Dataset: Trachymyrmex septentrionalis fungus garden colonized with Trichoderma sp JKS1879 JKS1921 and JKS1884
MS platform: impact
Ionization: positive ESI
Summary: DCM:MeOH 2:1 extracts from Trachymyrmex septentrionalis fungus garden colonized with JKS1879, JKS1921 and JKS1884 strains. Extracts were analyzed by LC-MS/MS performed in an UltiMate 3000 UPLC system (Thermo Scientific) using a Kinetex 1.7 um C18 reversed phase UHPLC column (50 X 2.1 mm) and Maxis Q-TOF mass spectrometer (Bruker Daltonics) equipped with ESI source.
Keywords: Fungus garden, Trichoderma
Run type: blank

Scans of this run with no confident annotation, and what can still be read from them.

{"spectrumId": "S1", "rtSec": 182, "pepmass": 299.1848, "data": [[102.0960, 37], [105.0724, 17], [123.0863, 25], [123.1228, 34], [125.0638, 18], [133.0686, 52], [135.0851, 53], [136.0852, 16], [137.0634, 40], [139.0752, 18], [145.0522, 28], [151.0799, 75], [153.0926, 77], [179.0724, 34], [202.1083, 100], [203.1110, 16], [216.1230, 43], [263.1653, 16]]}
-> Tentative composition C16H27O5+. Much of the strong signal is not assigned to this ion.

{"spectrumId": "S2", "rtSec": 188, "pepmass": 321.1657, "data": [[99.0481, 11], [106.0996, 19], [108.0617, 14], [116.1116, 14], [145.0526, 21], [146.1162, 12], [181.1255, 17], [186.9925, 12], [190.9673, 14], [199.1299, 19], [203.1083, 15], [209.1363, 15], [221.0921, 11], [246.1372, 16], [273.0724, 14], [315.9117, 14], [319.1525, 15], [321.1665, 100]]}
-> Tentative composition C16H26NaO5+. Another ion of the same compound would help confirm this.

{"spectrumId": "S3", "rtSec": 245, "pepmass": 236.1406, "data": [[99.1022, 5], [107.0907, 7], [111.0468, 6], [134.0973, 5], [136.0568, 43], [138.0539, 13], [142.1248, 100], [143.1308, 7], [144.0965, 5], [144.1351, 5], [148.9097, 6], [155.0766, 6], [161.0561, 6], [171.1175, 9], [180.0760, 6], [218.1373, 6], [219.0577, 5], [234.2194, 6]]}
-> Small ions: 171.1175 C13H15+, 134.0973 C9H12N+.

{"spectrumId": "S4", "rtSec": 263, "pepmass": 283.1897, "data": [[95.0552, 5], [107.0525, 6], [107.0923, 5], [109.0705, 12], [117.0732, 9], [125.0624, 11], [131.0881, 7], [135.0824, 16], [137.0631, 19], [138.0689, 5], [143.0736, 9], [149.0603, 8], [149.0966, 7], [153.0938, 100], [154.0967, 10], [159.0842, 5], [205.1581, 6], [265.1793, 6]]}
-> Composition C16H27O4+; not identified further. Much of the strong signal is not assigned to this ion.

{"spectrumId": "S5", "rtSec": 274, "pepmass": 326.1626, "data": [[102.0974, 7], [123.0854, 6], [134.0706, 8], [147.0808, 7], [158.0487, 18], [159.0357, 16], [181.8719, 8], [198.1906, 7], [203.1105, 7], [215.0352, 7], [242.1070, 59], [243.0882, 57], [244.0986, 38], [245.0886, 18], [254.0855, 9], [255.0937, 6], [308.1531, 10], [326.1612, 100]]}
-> Neutral losses: H2O to 308.1531, C8H13NO5 to 123.0854.

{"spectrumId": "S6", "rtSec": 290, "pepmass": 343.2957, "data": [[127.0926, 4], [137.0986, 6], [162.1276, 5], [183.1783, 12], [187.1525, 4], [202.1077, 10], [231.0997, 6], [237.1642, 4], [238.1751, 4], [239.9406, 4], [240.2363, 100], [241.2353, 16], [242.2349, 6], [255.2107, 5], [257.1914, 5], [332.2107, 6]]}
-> Composition C19H39N2O3+; not identified further. This scan alone may not settle the call. Much of the strong signal is not assigned to this ion.

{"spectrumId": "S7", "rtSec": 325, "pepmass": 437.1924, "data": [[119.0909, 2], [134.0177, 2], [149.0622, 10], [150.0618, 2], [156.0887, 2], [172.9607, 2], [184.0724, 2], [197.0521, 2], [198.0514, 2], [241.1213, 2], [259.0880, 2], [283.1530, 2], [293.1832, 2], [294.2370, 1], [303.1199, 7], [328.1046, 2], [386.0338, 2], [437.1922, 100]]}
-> Composition C24H30NaO6+; not identified further. Another ion of the same compound would help confirm this.

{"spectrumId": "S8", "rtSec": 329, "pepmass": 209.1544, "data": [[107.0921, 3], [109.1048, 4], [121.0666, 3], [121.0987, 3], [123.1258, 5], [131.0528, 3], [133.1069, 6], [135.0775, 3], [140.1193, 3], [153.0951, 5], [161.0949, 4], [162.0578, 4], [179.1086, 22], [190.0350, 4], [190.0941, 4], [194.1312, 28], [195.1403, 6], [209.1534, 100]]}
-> C13H21O2+; most likely C13H20O2 as [M+H]+. No structure assigned. This scan alone may not settle the call. Estimated probability 0.85.
Fragment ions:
- m/z 121.0666 C8H9O+ loss of C5H12O
- m/z 179.1086 C11H15O2+ loss of C2H6
- m/z 194.1312 C12H18O2+•
- m/z 195.1403 C12H19O2+ loss of CH2
- m/z 209.1534 C13H21O2+ (precursor)

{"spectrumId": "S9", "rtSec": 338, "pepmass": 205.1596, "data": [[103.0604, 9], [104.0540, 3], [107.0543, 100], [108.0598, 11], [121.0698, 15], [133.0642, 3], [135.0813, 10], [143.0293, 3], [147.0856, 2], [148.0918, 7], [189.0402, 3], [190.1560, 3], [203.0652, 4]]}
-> Tentative composition C14H21O+. This scan alone may not settle the call. Much of the strong signal is not assigned to this ion.

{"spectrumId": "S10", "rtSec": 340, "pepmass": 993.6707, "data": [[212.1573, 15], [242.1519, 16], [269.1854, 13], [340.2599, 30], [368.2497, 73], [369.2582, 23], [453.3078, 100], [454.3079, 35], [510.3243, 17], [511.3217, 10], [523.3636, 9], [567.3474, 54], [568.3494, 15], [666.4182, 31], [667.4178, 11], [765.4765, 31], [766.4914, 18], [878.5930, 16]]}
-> C49H89N10O11+; most likely C49H88N10O11 as [M+H]+. No structure assigned. Estimated probability 0.76.
Fragment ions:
- m/z 212.1573 C16H20+•
- m/z 242.1519 C11H20N3O3+
- m/z 368.2497 C14H34N5O6+
- m/z 765.4765 C38H65N6O10+

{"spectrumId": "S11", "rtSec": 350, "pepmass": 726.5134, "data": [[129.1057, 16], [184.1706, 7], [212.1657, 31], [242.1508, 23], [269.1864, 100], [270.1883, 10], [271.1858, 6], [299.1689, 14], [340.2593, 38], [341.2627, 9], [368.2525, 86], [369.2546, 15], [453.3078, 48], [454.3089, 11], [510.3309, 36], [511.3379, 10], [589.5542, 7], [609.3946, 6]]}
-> Tentative composition C36H68N7O8+. This scan alone may not settle the call. Estimated probability 0.58.
Fragment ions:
- m/z 184.1706 C11H22NO+
- m/z 212.1657 C12H22NO2+
- m/z 242.1508 C11H20N3O3+
- m/z 269.1864 C14H25N2O3+
- m/z 299.1689 C8H23N6O6+
- m/z 368.2525 C14H34N5O6+
- m/z 511.3379 C27H47N2O7+

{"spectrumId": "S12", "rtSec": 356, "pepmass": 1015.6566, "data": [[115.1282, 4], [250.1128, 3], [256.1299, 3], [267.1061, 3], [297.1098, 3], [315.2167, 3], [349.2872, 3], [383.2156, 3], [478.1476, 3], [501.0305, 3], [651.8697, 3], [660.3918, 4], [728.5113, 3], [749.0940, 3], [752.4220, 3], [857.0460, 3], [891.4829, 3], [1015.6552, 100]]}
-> Tentative composition C49H88N10NaO11+. Another ion of the same compound would help confirm this. Estimated probability 0.57.
Fragment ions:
- m/z 250.1128 C5H17N5NaO5+
- m/z 1015.6552 C49H88N10NaO11+ (precursor)

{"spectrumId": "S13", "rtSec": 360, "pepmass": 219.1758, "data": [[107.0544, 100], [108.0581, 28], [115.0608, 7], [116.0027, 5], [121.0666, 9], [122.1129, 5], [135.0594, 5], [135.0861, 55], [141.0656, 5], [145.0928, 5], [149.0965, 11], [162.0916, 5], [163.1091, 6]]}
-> Tentative composition C15H23O+. May be an in-source fragment. Much of the strong signal is not assigned to this ion.

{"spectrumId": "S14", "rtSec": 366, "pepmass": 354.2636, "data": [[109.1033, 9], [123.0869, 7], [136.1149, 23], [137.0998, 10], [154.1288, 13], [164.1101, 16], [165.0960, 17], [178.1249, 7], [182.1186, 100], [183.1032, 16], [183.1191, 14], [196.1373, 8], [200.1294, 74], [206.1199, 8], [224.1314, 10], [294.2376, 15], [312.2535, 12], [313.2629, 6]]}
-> C20H36NO4+; most likely C20H35NO4 as [M+H]+. No structure assigned. This scan alone may not settle the call. Estimated probability 0.75.
Fragment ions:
- m/z 178.1249 C11H16NO+ loss of C9H20O3
- m/z 182.1186 C10H16NO2+ loss of C10H20O2
- m/z 183.1032 C10H15O3+ loss of C10H21NO
- m/z 200.1294 C10H18NO3+ loss of C10H18O
- m/z 312.2535 C18H34NO3+ loss of C2H2O

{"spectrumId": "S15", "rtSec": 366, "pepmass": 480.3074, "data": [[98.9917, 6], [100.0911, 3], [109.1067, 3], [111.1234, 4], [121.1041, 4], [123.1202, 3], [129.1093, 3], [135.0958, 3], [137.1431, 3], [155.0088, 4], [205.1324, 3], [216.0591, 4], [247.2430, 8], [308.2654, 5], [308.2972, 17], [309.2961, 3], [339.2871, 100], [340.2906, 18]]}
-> Composition C23H47NO7P+; not identified further. This scan alone may not settle the call.

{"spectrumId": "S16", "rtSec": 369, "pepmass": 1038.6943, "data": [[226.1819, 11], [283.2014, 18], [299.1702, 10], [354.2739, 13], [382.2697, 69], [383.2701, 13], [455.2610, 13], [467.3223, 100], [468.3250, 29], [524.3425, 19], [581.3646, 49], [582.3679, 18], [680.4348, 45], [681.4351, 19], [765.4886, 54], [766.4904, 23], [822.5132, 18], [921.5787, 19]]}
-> Tentative composition C50H92N11O12+. This scan alone may not settle the call. Estimated probability 0.71.
Fragment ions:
- m/z 226.1819 C13H24NO2+
- m/z 921.5787 C44H77N10O11+ loss of C6H15NO
Structure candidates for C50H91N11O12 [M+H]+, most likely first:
- CCCCCCCC(=O)NC(C)(C)C(=O)NCC(=O)NC(C(=O)NC(C)(C)C(=O)NCC(=O)NCC(=O)NC(C(=O)NC(C)(C)C(=O)NCC(=O)NC(C(=O)NC(CO)CC(C)C)C(C)CC)C(C)C)C(C)C: 0.30
- something else: 0.70

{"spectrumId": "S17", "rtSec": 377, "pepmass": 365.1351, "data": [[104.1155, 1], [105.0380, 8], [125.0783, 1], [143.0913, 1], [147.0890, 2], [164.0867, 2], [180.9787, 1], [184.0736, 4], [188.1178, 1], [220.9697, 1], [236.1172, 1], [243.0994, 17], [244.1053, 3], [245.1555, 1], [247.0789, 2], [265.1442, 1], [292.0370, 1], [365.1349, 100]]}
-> Tentative composition C20H22NaO5+. Estimated probability 0.79.
Fragment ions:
- m/z 184.0736 C9H12O4+•
- m/z 243.0994 C13H16NaO3+ loss of C7H6O2
- m/z 245.1555 C16H21O2+ loss of C4HNaO3
- m/z 365.1349 C20H22NaO5+ (precursor)

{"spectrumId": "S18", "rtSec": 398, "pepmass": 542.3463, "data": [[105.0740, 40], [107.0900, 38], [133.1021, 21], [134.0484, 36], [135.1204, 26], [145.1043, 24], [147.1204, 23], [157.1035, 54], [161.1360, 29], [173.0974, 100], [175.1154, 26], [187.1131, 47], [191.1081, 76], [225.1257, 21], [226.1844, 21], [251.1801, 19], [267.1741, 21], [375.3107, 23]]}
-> Small ions: 133.1021 C10H13+.

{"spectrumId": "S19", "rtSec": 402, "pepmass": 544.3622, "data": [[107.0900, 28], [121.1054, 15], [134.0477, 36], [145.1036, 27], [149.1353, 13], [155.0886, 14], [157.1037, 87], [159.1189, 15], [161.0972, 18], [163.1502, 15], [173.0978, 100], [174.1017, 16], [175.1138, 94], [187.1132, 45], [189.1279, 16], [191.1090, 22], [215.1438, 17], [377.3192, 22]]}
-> Small ions: 163.1502 C12H19+, 159.1189 C12H15+.

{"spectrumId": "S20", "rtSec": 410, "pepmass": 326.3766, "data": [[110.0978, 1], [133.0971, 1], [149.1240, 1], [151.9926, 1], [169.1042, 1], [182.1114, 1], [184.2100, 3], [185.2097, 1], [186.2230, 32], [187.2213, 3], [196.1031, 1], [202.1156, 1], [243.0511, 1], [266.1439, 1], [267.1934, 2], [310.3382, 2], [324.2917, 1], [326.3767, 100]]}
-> Tentative formulas, best first: C22H48N+ 0.10.

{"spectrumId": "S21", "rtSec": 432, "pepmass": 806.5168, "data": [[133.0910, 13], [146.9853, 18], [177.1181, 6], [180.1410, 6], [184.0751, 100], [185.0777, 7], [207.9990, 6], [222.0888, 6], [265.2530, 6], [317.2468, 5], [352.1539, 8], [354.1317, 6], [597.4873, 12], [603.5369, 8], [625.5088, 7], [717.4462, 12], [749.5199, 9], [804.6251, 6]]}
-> Tentative composition C41H77NO12P+. Estimated probability 0.59.
Fragment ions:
- m/z 146.9853 C4H4O4P+
- m/z 184.0751 C5H15NO4P+
- m/z 222.0888 C8H17NO4P+
- m/z 265.2530 C18H33O+
- m/z 317.2468 C21H33O2+
- m/z 603.5369 C39H71O4+
- m/z 625.5088 C37H69O7+ loss of C4H8NO5P

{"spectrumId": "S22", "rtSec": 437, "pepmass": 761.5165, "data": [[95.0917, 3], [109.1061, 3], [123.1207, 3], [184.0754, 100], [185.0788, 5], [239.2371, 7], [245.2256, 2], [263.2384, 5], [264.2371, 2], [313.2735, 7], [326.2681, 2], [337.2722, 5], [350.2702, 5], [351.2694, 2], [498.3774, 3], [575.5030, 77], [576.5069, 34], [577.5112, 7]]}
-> Likely the lipid PS 34:2 (C40H74NO10P, [M+H]+). The selected precursor is its M+1 isotope peak. Estimated probability 0.85.

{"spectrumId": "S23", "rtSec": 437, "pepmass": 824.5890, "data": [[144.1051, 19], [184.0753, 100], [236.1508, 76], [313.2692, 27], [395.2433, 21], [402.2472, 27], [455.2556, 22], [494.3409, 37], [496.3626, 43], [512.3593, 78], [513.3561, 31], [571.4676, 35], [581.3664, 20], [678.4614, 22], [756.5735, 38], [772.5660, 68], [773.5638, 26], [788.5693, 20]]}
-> Neutral losses: 2 H2O to 788.5693.

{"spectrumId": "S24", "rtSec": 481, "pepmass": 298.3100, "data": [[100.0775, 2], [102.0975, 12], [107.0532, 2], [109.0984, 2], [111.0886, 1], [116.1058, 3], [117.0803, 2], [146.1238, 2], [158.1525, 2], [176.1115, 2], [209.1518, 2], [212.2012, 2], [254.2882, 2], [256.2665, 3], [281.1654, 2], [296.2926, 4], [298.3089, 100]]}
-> Neutral losses: C3H6 to 256.2665. Small ions: 100.0775 C5H10NO+.

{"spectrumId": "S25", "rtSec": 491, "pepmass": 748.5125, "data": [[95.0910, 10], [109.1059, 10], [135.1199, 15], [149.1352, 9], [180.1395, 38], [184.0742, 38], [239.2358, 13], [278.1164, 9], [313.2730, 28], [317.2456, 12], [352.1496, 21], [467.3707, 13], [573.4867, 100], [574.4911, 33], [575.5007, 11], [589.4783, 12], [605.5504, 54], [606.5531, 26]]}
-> Tentative composition C39H75NO10P+. Estimated probability 0.55.
Fragment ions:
- m/z 180.1395 C11H18NO+
- m/z 184.0742 C5H15NO4P+
- m/z 278.1164 C11H21NO5P+
- m/z 313.2730 C19H37O3+
- m/z 467.3707 C28H52O3P+
- m/z 589.4783 C37H66O3P+ loss of C2H9NO7
